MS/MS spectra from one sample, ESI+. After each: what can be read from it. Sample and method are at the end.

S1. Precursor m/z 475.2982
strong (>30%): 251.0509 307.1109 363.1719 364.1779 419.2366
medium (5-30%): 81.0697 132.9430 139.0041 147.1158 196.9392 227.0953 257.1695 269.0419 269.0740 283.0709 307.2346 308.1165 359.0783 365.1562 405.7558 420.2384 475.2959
Precursor loses C4H8 to 419.2366. Best ion formula, uncertain: C28H44O4P+. A better scan would help confirm this. It comes off at 617 s.

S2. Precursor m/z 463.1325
strong (>30%): 207.0365 223.0642 225.0440 281.0514 299.0636 355.0696
medium (5-30%): 149.0475 167.0560 190.9998 209.0129 224.0667 226.0424 227.0319 283.0279 285.0124 287.0074 297.0876 300.0650 356.0711 372.0927 426.7950 429.0912
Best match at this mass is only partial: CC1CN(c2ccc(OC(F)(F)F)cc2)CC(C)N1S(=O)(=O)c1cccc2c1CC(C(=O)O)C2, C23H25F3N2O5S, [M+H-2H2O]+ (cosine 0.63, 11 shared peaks). It comes off at 602 s.

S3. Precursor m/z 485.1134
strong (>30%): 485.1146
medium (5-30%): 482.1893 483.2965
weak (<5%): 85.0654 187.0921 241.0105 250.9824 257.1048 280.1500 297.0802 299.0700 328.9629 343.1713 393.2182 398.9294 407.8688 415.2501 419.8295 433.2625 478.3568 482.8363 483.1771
Best ion formula, uncertain: C23H21F3N2NaO3S+. Another ion of the same compound would help confirm this. It comes off at 602 s.

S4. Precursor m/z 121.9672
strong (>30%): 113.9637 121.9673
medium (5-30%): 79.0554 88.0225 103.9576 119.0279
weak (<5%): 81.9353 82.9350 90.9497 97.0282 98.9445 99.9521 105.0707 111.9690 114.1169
Reads as inorganic or metal-containing ion. A better scan would help confirm this. It comes off at 587 s.

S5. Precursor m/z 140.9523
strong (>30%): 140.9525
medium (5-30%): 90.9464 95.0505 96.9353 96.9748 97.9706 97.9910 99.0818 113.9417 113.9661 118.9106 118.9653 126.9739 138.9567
Reads as inorganic or metal-containing ion. It comes off at 611 s.

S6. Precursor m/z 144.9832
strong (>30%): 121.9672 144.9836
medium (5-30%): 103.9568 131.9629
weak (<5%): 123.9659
Best ion formula, uncertain: C5H2N2NaS+. This spectrum alone may not be enough to confirm it. Some main peaks are unassigned, so the spectrum may be mixed. It comes off at 614 s.

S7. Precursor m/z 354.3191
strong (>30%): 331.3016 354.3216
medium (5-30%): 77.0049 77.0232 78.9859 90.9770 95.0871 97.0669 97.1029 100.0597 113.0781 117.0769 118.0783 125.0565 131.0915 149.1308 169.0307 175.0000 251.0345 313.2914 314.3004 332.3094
No confident match or formula. It comes off at 595 s.

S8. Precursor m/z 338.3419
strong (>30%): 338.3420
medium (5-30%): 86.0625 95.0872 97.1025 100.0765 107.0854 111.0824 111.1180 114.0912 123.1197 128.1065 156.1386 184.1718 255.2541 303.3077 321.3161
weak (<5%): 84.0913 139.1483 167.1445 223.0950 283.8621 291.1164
Precursor loses NH3 to 321.3161, H2O + NH3 to 303.3077. Likely the lipid FA 22:1 amide (C22H43NO, [M+H]+). It comes off at 587 s.

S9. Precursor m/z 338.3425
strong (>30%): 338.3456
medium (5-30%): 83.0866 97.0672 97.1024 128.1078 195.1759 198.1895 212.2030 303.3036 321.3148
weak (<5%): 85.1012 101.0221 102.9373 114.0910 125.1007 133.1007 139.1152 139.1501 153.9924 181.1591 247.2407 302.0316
Composition C22H44NO+; not identified further. It comes off at 618 s.

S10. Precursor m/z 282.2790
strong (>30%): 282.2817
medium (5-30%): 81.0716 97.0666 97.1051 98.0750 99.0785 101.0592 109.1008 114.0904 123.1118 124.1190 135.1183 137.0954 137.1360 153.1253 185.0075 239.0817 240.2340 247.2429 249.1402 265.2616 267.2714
Precursor loses H2O + NH3 to 247.2429, C3H6 to 240.2340. A weak lead: FA 18:1 amide, C18H35NO, [M+H]+. It comes off at 615 s.

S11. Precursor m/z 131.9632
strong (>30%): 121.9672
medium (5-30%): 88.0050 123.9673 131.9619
Reads as inorganic or metal-containing ion. It comes off at 600 s.

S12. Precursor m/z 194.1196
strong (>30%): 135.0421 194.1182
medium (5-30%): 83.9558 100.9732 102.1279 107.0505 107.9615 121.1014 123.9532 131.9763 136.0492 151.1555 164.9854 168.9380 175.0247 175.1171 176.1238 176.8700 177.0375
No annotation. It comes off at 599 s.

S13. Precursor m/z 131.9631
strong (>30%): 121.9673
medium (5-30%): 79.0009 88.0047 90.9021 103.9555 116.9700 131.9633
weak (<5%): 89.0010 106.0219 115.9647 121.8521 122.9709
Reads as inorganic or metal-containing ion. It comes off at 637 s.

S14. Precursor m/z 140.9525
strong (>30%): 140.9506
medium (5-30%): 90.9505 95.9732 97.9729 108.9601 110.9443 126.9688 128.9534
Reads as inorganic or metal-containing ion. It comes off at 645 s.

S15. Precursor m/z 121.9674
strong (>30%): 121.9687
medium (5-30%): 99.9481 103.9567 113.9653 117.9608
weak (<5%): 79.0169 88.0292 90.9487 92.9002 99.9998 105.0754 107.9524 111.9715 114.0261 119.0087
Reads as inorganic or metal-containing ion. It comes off at 620 s.

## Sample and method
MS platform: maXis 4G
Run details: run type: blank
Data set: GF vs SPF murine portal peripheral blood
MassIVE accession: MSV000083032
